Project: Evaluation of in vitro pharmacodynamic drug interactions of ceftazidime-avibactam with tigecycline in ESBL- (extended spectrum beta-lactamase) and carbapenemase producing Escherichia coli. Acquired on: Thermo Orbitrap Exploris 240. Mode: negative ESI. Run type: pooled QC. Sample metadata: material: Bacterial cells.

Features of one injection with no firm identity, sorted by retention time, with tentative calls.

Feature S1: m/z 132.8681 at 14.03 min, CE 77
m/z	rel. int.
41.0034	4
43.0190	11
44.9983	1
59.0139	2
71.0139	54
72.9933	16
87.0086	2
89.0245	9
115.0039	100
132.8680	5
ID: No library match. Formula: undetermined. The spectrum may be mixed.

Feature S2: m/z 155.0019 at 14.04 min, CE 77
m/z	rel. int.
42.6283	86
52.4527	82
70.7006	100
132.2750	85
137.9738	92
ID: Tentative composition C3H7O5S-. This scan alone may not settle the call. Some main peaks are unassigned, so the spectrum may be mixed.

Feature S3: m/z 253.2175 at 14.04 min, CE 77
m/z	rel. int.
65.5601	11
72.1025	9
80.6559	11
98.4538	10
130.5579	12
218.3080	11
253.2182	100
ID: Ion formula C16H29O2-; adduct and structure open. This scan alone may not settle the call.

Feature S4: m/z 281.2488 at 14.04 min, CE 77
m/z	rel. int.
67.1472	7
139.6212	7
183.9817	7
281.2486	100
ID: Ion formula C18H33O2-; adduct and structure open. This scan alone may not settle the call.

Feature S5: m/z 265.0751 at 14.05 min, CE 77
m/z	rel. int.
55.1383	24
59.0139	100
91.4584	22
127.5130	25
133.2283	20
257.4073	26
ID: Ion formula C10H17O6S-; adduct and structure open. This scan alone may not settle the call. Some main peaks are unassigned, so the spectrum may be mixed.

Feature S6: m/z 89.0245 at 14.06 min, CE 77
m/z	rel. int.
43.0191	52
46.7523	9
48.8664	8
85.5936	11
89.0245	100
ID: Ion formula C3H5O3-; adduct and structure open. This scan alone may not settle the call. Confidence 0.98.
Annotated peaks: 89.0245 = precursor | 43.0191 = C2H3O- (CH2O2 lost)

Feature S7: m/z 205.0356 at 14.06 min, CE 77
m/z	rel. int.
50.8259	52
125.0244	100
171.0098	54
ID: Ion formula C7H9O7-; adduct and structure open. This scan alone may not settle the call. Some main peaks are unassigned, so the spectrum may be mixed.

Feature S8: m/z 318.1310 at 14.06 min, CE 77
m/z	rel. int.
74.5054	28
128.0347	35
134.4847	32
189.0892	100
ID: Ion formula C12H20N3O7-; adduct and structure open. This scan alone may not settle the call. Confidence 0.98.
Annotated peaks: 189.0892 = C7H13N2O4- | 128.0347 = C5H6NO3-
